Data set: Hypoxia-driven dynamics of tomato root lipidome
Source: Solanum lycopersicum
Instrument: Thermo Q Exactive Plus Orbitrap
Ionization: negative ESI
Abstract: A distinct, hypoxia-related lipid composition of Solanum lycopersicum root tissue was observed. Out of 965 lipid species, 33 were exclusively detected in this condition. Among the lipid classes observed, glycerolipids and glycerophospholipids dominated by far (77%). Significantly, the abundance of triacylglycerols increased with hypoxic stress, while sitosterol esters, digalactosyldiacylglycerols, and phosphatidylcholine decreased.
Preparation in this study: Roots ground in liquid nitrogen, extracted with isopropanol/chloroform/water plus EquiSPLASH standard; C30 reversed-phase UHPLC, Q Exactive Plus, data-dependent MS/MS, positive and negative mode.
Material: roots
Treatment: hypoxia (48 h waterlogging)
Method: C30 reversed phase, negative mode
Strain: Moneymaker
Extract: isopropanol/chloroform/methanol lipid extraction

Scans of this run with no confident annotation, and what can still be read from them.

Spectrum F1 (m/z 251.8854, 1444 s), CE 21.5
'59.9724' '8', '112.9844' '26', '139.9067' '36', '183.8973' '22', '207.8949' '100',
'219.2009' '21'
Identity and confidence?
Likely inorganic or metal-containing ion. Estimated probability 0.80.

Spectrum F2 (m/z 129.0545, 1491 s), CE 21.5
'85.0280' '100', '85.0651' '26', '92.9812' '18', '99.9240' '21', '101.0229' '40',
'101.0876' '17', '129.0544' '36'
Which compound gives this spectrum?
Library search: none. No confident formula. Losses from the precursor: C2H4 to 101.0229. The spectrum may be mixed.

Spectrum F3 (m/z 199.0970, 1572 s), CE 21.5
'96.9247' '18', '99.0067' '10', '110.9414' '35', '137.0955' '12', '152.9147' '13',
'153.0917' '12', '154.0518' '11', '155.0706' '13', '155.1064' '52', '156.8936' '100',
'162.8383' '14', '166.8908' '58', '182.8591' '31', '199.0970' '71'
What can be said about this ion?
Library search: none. No confident formula. Losses from the precursor: CO2 to 155.1064. The spectrum may be mixed.

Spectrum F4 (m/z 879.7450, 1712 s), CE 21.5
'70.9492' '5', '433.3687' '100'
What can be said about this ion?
Tentative composition C57H99O6-. Estimated probability 0.81.

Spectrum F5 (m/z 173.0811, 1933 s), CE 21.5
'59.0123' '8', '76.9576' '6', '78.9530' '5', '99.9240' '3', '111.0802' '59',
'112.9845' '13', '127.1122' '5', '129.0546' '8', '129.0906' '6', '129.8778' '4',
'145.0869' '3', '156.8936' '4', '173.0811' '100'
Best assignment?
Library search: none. No confident formula. Losses from the precursor: CO2 to 129.0906.

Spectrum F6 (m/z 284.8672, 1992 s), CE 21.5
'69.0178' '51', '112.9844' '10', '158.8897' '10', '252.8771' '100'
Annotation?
Likely inorganic or metal-containing ion. Estimated probability 0.80.

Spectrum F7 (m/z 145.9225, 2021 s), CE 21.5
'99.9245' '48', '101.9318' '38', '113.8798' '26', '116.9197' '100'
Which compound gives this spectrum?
Likely inorganic or metal-containing ion. Estimated probability 0.80. The spectrum may be mixed.

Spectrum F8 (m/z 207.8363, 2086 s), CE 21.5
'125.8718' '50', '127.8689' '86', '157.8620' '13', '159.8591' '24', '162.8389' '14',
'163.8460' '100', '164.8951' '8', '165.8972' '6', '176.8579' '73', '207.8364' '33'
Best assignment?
Likely inorganic or metal-containing ion. Estimated probability 0.80. The spectrum may be mixed.
